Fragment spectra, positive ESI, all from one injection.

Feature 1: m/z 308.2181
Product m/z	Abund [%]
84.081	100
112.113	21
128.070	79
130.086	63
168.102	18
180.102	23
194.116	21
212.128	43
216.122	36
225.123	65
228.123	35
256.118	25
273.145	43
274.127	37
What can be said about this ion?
Likely formula C13H29N3O5 ([M+H]+, ion C13H30N3O5+). This scan alone may not settle the call. Estimated probability 0.75. Retention 13 s.
Peaks: m/z 216.122 C10H18NO4+ loss of C3H12N2O; m/z 212.128 C11H18NO3+ loss of C2H12N2O2; m/z 180.102 C10H14NO2+; m/z 168.102 C9H14NO2+; m/z 130.086 C6H12NO2+; m/z 128.070 C6H10NO2+; m/z 112.113 C7H14N+; m/z 84.081 C5H10N+
Ranked candidates for C13H29N3O5 [M+H]+: NCCCNCCCCNCC(=O)C(O)C(O)C(O)CO (in silico): 0.12; not listed: 0.88

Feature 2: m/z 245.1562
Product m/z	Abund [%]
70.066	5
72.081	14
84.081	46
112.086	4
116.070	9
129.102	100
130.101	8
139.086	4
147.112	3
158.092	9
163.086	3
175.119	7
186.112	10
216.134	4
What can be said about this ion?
No formula scored well. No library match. Retention 26 s.

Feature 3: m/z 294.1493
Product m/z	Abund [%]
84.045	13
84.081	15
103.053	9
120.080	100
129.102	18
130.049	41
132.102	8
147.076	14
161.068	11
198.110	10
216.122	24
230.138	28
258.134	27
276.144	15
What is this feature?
Small ions: 147.076 C5H11N2O3+, 84.081 C5H10N+, 84.045 C4H6NO+. Ranked ion formulas (unconfirmed): C11H24N3O4S+ (84% of fragment height). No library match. Retention 27 s.

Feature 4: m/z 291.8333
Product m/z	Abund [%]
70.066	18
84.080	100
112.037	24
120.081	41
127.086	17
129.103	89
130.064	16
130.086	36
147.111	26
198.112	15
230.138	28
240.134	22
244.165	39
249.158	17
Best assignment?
Small ions: 84.080 C5H10N+, 70.066 C4H8N+. Commonly read as 84.080 (lysine or pipecolate immonium), 70.066 (proline immonium), though other structures fit. No formula scored well. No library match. Retention 31 s.

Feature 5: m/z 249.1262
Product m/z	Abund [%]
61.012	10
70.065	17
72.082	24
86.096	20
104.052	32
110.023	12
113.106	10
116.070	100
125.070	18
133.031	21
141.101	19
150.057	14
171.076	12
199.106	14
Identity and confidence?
Likely formula C10H20N2O3S ([M+H]+, ion C10H21N2O3S+). Estimated probability 0.88. Retention 34 s.
Peaks: m/z 199.106 C9H15N2O3+ loss of CH6S; m/z 171.076 C7H11N2O3+ loss of C3H10S; m/z 133.031 C5H9O2S+; m/z 125.070 C6H9N2O+; m/z 116.070 C5H10NO2+; m/z 113.106 C6H13N2+; m/z 110.023 C5H4NO2+; m/z 104.052 C4H10NS+; m/z 86.096 C5H12N+; m/z 72.082 C4H10N+; m/z 70.065 C4H8N+; m/z 61.012 C2H5S+

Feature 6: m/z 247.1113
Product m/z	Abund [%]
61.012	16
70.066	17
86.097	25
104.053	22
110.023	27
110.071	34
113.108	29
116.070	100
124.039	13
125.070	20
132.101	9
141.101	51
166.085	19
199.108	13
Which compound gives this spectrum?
[M+H]+ of C10H18N2O3S; probably Methionylproline, CSCCC(N)C(=O)N1CCCC1C(=O)O or a near isomer. Estimated probability 0.77. Retention 35 s.
Peaks: m/z 199.108 C9H15N2O3+ loss of CH4S; m/z 166.085 C9H12NO2+ loss of CH7NOS; m/z 141.101 C7H13N2O+; m/z 132.101 C6H14NO2+; m/z 125.070 C6H9N2O+; m/z 124.039 C6H6NO2+; m/z 116.070 C5H10NO2+; m/z 113.108 C6H13N2+; m/z 110.023 C5H4NO2+; m/z 104.053 C4H10NS+; m/z 86.097 C5H12N+; m/z 70.066 C4H8N+
Ranked candidates for C10H18N2O3S [M+H]+: Methionylproline, CSCCC(N)C(=O)N1CCCC1C(=O)O: 0.77; not listed: 0.23

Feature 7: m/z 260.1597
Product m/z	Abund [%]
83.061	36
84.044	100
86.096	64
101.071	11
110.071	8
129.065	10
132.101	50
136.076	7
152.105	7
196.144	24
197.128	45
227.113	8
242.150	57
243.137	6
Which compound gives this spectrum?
Tentatively Gln-Leu, CC(C)CC(NC(=O)C(N)CCC(N)=O)C(=O)O or a related isomer (C11H21N3O4, [M+H]+). Estimated probability 0.55. Retention 35 s.
Peaks: m/z 242.150 C11H20N3O3+ loss of H2O; m/z 197.128 C10H17N2O2+ loss of CH5NO2; m/z 196.144 C10H18N3O+ loss of CH2O2 + H2O; m/z 136.076 C8H10NO+; m/z 132.101 C6H14NO2+; m/z 129.065 C5H9N2O2+; m/z 110.071 C5H8N3+; m/z 101.071 C4H9N2O+; m/z 86.096 C5H12N+; m/z 84.044 C4H6NO+; m/z 83.061 C4H7N2+
Ranked candidates for C11H21N3O4 [M+H]+: Gln-Leu, CC(C)CC(NC(=O)C(N)CCC(N)=O)C(=O)O: 0.55; Gln-Ile, CCC(C)C(NC(=O)C(N)CCC(N)=O)C(=O)O: 0.05; not listed: 0.40

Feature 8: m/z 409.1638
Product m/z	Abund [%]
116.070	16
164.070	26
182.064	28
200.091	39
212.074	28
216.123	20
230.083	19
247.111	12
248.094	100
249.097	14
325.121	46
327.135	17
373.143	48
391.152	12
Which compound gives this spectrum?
Best ion formula, uncertain: C16H29N2O8S+. Estimated probability 0.69. Retention 39 s.
Peaks: m/z 391.152 C16H27N2O7S+ loss of H2O; m/z 373.143 C16H25N2O6S+ loss of 2 H2O; m/z 325.121 C15H21N2O4S+ loss of CH8O4; m/z 248.094 C10H18NO4S+; m/z 247.111 C10H19N2O3S+; m/z 216.123 C10H18NO4+; m/z 212.074 C10H14NO2S+; m/z 200.091 C9H14NO4+; m/z 182.064 C9H12NOS+; m/z 164.070 C9H10NO2+; m/z 116.070 C5H10NO2+
Ranked candidates for C16H28N2O8S [M+H]+: CSCCC(NCC(=O)C(O)C(O)C(O)CO)C(=O)N1CCCC1C(=O)O (in silico): 0.15; not listed: 0.85

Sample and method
Source: Mus musculus
Mass spectrometer: impact
Sample: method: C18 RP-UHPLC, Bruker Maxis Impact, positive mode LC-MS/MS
